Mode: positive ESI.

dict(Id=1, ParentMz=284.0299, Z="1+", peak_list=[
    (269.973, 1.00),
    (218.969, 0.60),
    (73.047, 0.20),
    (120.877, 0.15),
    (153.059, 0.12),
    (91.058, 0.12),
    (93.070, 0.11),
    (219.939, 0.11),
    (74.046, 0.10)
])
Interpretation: Likely inorganic or metal-containing ion. (p = 0.80). Retention 15.4 min.

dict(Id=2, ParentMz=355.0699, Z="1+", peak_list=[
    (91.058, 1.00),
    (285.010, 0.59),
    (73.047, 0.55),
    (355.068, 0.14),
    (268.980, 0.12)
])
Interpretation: Likely siloxane background ion. (p = 0.95). Retention 15.4 min.

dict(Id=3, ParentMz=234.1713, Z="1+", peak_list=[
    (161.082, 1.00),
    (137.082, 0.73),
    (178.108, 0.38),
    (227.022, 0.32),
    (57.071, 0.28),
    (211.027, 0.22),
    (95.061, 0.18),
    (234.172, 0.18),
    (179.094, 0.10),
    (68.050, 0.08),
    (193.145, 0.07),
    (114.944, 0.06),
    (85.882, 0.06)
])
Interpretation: Ion C12H20N5+, likely [M+H]+ of C12H19N5; structure open. (p = 0.75). Retention 15.4 min.
Annotated peaks: 57.071 C4H9+; 68.050 C4H6N+; 95.061 C5H7N2+; 137.082 C6H9N4+ loss of C6H11N; 161.082 C8H9N4+ loss of C4H11N; 178.108 C8H12N5+ loss of C4H8; 193.145 C10H17N4+ loss of C2H3N; 234.172 C12H20N5+ (precursor)

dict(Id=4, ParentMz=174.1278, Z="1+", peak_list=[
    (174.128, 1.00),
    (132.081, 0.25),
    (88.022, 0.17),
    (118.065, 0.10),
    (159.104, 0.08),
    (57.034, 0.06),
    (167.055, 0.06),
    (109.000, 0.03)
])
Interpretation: [M+H]+ of C12H15N; best candidate, uncertain: 2,2,4-Trimethyl-1,2-dihydroquinoline, CC1=CC(C)(C)Nc2ccccc21. (p = 0.69). Retention 15.4 min.
Chance of each structure for C12H15N [M+H]+: 2,2,4-Trimethyl-1,2-dihydroquinoline, CC1=CC(C)(C)Nc2ccccc21 0.69; something else 0.31
Annotated peaks: 118.065 C8H8N+ loss of C4H8; 132.081 C9H10N+ loss of C3H6; 159.104 C11H13N+•; 174.128 C12H16N+ (precursor)

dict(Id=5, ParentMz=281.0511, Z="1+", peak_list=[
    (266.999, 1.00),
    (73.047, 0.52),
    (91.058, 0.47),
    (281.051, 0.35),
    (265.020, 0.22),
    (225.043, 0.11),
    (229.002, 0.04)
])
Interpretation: Likely siloxane background ion. (p = 0.95). Retention 15.4 min.

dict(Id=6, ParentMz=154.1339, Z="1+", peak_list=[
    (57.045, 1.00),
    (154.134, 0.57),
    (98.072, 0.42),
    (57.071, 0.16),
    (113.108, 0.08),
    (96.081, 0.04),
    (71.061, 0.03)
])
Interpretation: Ion C8H16N3+, likely [M+H]+ of C8H15N3; structure open. (p = 0.89). Retention 15.4 min.
Annotated peaks: 57.045 C2H5N2+ loss of C6H11N; 57.071 C4H9+ loss of C4H7N3; 96.081 C6H10N+ loss of C2H6N2; 98.072 C4H8N3+ loss of C4H8; 113.108 C6H13N2+ loss of C2H3N; 154.134 C8H16N3+ (precursor)

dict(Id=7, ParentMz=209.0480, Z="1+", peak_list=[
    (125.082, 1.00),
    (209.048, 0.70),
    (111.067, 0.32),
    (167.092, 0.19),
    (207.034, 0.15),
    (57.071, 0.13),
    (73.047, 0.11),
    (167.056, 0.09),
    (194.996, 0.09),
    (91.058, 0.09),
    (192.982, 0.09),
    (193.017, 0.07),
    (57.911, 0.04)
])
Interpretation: Small ions: 111.067 C4H7N4+. No confident formula. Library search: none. Retention 15.5 min.

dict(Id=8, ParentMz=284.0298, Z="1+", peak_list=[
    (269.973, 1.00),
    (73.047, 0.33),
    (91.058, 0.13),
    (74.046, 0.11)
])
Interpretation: Likely inorganic or metal-containing ion. This scan alone may not settle the call. (p = 0.78). Retention 15.5 min.

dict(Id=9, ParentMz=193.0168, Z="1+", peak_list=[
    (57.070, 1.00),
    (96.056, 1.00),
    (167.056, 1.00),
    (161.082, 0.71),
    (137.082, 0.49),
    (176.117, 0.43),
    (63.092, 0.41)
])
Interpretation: Likely siloxane background ion. This scan alone may not settle the call. (p = 0.93). Retention 15.5 min.

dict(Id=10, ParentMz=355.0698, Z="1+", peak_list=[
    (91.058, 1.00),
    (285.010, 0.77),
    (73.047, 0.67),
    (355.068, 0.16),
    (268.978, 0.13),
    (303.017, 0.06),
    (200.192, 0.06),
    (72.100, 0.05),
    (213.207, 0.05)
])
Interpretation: Likely siloxane background ion. (p = 0.95). Retention 15.5 min.

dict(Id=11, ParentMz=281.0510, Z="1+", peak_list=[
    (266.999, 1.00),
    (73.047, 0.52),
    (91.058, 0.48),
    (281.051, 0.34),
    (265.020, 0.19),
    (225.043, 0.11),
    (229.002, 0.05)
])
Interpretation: Likely siloxane background ion. (p = 0.95). Retention 15.5 min.

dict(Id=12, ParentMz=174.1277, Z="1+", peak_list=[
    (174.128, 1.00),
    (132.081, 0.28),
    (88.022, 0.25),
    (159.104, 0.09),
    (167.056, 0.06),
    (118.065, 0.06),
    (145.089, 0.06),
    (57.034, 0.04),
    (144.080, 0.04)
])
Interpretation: Likely 2,2,4-Trimethyl-1,2-dihydroquinoline, CC1=CC(C)(C)Nc2ccccc21 (C12H15N, [M+H]+). (p = 0.70). Retention 15.5 min.
Chance of each structure for C12H15N [M+H]+: 2,2,4-Trimethyl-1,2-dihydroquinoline, CC1=CC(C)(C)Nc2ccccc21 0.70; something else 0.30
Annotated peaks: 118.065 C8H8N+ loss of C4H8; 132.081 C9H10N+ loss of C3H6; 145.089 C10H11N+•; 159.104 C11H13N+•; 174.128 C12H16N+ (precursor)

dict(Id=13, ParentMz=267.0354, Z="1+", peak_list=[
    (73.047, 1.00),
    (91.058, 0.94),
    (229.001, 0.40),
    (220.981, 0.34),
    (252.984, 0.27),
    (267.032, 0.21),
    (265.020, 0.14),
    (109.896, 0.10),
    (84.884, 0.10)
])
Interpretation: Probably not a sample metabolite as such: iron adduct ion, FeC8H19O4S+. This scan alone may not settle the call. (p = 0.83). Retention 15.5 min.

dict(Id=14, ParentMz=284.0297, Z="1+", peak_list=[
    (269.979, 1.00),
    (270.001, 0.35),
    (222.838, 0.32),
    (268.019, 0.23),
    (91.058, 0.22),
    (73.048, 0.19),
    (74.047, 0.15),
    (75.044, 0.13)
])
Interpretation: Likely inorganic or metal-containing ion. This scan alone may not settle the call. (p = 0.78). Retention 15.5 min.

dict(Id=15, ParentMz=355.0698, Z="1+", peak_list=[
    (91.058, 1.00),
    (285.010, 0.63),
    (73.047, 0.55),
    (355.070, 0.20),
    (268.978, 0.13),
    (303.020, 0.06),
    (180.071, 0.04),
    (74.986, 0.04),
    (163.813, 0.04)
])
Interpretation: Likely siloxane background ion. (p = 0.95). Retention 15.6 min.

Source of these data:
Source given for the study: environmental samples
Instrument: Q Exactive
Study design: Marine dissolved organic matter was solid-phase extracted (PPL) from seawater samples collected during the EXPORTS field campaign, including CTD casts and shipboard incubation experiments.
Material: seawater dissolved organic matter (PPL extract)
Method: LC-MS/MS positive mode, Q Exactive
Setting: CTD cast seawater
Title: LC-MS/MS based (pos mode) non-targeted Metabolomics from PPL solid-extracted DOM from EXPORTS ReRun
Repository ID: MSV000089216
